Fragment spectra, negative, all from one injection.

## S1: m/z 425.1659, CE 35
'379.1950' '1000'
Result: Tentative composition C17H29O12-. A better scan would help confirm this. Much of the strong signal is not assigned to this ion. It comes off at 2128 s.

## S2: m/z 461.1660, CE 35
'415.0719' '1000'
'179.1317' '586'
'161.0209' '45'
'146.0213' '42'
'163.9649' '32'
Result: Tentative composition C20H29O12-. A better scan would help confirm this. Much of the strong signal is not assigned to this ion. It comes off at 2139 s.

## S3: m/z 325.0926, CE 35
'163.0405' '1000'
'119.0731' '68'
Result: C15H17O8-; most likely C15H18O8 as [M-H]-. No structure assigned. It comes off at 2146 s.
Peaks:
  163.0405 C9H7O3-
Ranked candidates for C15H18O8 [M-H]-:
  Coumaroyl Hexoside, O=C(C=Cc1ccc(O)cc1)OC1OC(CO)C(O)C(O)C1O, p=0.16
  O=CC=Cc1ccc(O)c(OC2OC(CO)C(O)C(O)C2O)c1, p=0.05
  O=C(C=Cc1ccccc1O)OC1OC(CO)C(O)C(O)C1O, p=0.03
  not listed, p=0.76

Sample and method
Listed for the study as a whole: Petroselinum crispum, blank sample
Acquired on: LTQ-FT (Thermo Fisher Scientific)
This injection: treatment: cultivation shelf grown; tissue: shoot; cultivar: Paramount
Title: LC-MS analysis of parsley
Repository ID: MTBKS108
